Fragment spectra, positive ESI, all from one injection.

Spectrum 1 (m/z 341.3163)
strong (>30%): 81.0706 [C6H9+] 95.0861 [C7H11+] 121.1014 [C9H13+] 135.1169 [C10H15+] 233.2264 [C17H29+] 261.2214 279.2325 296.2583 [C18H34NO2+ (loss of C2H7N)]
medium (5-30%): 83.0863 [C6H11+] 109.1016 [C8H13+] 149.1327 [C11H17+] 163.0754 243.2108 297.2622
Call: Best ion formula, uncertain: C20H41N2O2+. A better scan would help confirm this. Eluted at 5.5 min.
Candidates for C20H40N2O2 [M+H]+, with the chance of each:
- CC(C)CCC(CC(=O)NCCCN(C)C)C1CCOC(C)(C)C1, p=20%
- not listed, p=80%

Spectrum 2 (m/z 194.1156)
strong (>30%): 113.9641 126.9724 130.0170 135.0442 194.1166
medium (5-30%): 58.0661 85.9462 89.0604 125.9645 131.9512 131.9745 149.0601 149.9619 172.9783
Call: Likely inorganic or metal-containing ion. A better scan would help confirm this. Eluted at 5.5 min.

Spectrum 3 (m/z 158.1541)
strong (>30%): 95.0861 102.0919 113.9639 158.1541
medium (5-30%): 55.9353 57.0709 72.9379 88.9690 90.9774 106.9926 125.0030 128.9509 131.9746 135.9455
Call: Best ion formula, uncertain: C9H20NO+. Eluted at 5.5 min.

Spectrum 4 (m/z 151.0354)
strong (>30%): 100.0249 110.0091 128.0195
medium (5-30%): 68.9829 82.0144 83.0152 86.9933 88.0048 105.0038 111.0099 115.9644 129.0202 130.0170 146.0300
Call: Likely magnesium adduct ion: MgC5H7N2O2+. Eluted at 5.6 min.

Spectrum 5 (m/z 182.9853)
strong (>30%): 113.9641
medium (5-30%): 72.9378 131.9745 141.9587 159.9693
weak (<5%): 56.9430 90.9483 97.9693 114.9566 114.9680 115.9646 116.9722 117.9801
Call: Likely inorganic or metal-containing ion. Eluted at 5.6 min.

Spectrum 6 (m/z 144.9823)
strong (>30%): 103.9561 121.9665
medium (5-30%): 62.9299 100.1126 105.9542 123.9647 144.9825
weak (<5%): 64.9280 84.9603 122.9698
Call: Likely inorganic or metal-containing ion. Eluted at 5.6 min.

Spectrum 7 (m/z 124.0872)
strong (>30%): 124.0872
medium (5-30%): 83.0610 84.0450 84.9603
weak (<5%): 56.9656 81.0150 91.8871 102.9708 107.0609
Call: Best ion formula, uncertain: C6H10N3+. Eluted at 5.7 min.

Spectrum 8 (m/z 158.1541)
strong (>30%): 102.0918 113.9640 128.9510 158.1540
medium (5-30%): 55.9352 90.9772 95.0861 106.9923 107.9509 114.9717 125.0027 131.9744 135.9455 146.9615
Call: Best ion formula, uncertain: C9H20NO+. Some main peaks are unassigned, so the spectrum may be mixed. Eluted at 5.7 min.

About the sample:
Instrument: Q Exactive
Study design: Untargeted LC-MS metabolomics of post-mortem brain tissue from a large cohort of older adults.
Run type: blank
Project: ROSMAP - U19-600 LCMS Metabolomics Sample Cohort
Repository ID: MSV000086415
